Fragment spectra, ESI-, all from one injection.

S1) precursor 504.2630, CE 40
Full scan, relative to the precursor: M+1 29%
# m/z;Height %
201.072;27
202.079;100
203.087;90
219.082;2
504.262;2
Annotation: Ranked ion formulas (unconfirmed): C24H42NO8S- (96% of fragment height). The first would be C24H43NO8S as [M-H]-. RT 0.0 min.

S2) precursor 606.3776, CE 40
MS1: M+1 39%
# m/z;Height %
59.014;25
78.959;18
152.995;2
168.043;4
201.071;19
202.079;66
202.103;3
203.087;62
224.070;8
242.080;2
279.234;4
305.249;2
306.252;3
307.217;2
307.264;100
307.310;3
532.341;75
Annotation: Peaks explained: 532.341 C27H51NO7P-, 307.264 C20H35O2-. Likely the lipid LPC 20:2 (C28H54NO7P, [M+CH3COO]-). RT 0.5 min.

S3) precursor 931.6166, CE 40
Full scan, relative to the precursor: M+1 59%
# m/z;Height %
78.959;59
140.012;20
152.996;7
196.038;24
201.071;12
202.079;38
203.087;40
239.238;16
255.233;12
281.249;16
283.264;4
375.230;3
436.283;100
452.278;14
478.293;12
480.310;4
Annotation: Tentatively cholesterol sulfate, CC(C)CCCC(C)C1CCC2C3CC=C4CC(OS(=O)(=O)O)CCC4(C)C3CCC12C or a related isomer (C27H46O4S, [2M-H]-). This ion alone may not settle the call. RT 0.5 min.

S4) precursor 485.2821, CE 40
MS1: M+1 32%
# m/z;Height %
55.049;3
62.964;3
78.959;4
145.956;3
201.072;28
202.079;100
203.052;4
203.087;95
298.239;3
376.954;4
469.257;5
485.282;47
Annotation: Best ion formula, uncertain: C29H42O4P-. RT 0.8 min.
Candidates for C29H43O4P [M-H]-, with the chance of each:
  CC(C)(C)c1cc2c(c(C(C)(C)C)c1)OP(=O)(O)Oc1c(cc(C(C)(C)C)cc1C(C)(C)C)C2: 17%
  something else: 83%

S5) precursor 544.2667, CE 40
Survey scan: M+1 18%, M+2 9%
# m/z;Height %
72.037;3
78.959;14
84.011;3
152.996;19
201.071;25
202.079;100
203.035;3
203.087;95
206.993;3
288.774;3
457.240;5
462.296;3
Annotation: Likely the lipid LPS 18:1 (C24H46NO9P, [M+Na-2H]-). This ion alone may not settle the call. RT 0.9 min.

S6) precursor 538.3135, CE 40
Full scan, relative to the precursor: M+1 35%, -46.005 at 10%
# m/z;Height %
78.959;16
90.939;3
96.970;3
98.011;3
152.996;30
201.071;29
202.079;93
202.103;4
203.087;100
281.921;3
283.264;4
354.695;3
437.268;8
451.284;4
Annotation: Ranked ion formulas (unconfirmed): C25H49NO9P- (80% of fragment height). If C25H49NO9P-: fragment formulas: 152.996 C3H6O5P-, 78.959 O3P-. RT 1.0 min.

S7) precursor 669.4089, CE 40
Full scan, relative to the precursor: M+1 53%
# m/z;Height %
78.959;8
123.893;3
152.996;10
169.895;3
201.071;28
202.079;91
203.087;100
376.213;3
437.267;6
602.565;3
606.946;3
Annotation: Ranked ion formulas (unconfirmed): C31H62N2O11P- (84% of fragment height). RT 1.0 min.

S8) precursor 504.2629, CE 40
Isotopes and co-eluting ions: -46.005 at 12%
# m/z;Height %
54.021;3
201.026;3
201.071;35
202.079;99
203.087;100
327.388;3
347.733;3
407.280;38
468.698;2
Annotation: Ranked ion formulas (unconfirmed): C24H42NO8S- (81% of fragment height). RT 1.0 min.

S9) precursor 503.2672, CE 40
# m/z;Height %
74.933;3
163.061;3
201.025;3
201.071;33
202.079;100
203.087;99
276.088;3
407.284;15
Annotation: Ranked ion formulas (unconfirmed): C25H43O8S- (86% of fragment height). RT 1.1 min.

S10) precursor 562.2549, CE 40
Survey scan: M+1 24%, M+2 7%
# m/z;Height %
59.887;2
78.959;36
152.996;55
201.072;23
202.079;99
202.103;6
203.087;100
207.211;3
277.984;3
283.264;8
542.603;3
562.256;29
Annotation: Ranked ion formulas (unconfirmed): C22H46NO11P2- (85% of fragment height). If C22H46NO11P2-: peaks explained: 283.264 C18H35O2-, 152.996 C3H6O5P-, 78.959 O3P-. RT 1.1 min.

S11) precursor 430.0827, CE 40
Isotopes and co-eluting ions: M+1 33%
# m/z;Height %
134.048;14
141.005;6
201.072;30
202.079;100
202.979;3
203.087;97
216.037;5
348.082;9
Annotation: Ranked ion formulas (unconfirmed): C21H15F3N3O2S- (90% of fragment height). The first would be C21H16F3N3O2S as [M-H]-. If C21H15F3N3O2S-: peaks explained: 348.082 C19H14N3O2S-, 216.037 C11H4F2N3-. RT 1.1 min.

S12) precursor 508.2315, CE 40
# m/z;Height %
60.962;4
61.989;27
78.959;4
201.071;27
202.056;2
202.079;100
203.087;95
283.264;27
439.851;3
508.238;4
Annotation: Ranked ion formulas (unconfirmed): C22H39NO10P- (91% of fragment height). If C22H39NO10P-: assigned ions: 283.264 C18H35O2-, 78.959 O3P-. The spectrum may be mixed. RT 1.2 min.

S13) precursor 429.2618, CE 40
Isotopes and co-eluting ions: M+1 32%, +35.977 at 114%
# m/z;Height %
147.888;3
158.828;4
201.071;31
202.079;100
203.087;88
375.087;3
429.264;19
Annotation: Composition C24H38NaO5-; not identified further. This ion alone may not settle the call. RT 1.2 min.

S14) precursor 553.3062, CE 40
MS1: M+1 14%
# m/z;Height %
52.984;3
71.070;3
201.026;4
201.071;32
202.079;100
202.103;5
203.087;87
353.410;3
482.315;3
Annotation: Ranked ion formulas (unconfirmed): C27H45N4O6S- (80% of fragment height). RT 1.3 min.

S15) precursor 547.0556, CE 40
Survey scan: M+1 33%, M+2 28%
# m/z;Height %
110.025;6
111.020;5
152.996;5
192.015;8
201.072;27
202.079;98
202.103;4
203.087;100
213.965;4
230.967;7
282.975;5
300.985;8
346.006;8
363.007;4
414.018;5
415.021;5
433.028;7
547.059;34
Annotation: No annotation. RT 1.3 min.

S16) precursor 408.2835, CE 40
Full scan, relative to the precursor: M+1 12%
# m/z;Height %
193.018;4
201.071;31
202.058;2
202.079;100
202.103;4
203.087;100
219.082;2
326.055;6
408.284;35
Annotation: Composition C24H39O5-; not identified further. The selected precursor is its M+1 isotope peak. RT 1.3 min.

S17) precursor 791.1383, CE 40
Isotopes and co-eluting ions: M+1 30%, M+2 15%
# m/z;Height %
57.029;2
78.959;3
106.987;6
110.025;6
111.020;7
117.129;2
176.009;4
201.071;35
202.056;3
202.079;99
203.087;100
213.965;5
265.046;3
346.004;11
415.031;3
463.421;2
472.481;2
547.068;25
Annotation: No confident match or formula. RT 1.3 min.

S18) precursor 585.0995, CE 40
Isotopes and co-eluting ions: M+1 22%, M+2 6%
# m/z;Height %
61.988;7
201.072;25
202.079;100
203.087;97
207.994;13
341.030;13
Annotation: Ranked ion formulas (unconfirmed): C18H27N4O14P2- (100% of fragment height). The first would be C18H28N4O14P2 as [M-H]-. RT 1.3 min.

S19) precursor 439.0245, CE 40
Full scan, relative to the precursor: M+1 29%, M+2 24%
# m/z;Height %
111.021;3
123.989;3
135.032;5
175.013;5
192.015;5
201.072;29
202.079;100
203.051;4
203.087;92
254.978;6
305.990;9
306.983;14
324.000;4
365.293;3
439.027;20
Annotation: Neutral losses: C5H8O4 to 306.983. RT 1.3 min.

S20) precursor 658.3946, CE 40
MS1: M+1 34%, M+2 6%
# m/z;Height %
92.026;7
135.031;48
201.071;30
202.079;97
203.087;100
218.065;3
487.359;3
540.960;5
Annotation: No confident match or formula. RT 1.3 min.

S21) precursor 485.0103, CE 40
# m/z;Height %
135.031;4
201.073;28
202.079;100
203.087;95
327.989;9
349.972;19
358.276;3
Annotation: Probably not a sample metabolite as such: copper adduct ion, CuC11H21N3O12Cl-. The spectrum may be mixed. RT 1.3 min.

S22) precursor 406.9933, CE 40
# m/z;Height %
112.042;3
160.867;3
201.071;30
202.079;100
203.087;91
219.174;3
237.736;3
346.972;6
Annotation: Ranked ion formulas (unconfirmed): C17H12ClN2O4S2- (80% of fragment height). The spectrum may be mixed. RT 1.4 min.

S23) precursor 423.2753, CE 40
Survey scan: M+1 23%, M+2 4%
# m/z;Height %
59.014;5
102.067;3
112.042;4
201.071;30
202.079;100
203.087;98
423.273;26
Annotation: Ranked ion formulas (unconfirmed): C24H39O6- (88% of fragment height). RT 1.4 min.

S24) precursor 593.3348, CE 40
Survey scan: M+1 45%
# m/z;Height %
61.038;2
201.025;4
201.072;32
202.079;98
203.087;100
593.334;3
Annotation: Ranked ion formulas (unconfirmed): C29H53O10S- (91% of fragment height). RT 1.5 min.

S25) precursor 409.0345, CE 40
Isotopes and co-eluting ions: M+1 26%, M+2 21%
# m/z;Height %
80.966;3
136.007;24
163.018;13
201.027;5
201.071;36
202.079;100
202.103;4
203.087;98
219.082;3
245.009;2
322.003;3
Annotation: Ranked ion formulas (unconfirmed): C16H13N2O9S- (86% of fragment height). The first would be C16H14N2O9S as [M-H]-. RT 1.7 min.

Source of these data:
MS platform: Thermo Orbitrap Exploris 120
Sample: run type: pooled QC; chromatography: HILIC; Premier ZHILIC column (2.1 × 100 mm, 1.7 μm); material: Colon
Data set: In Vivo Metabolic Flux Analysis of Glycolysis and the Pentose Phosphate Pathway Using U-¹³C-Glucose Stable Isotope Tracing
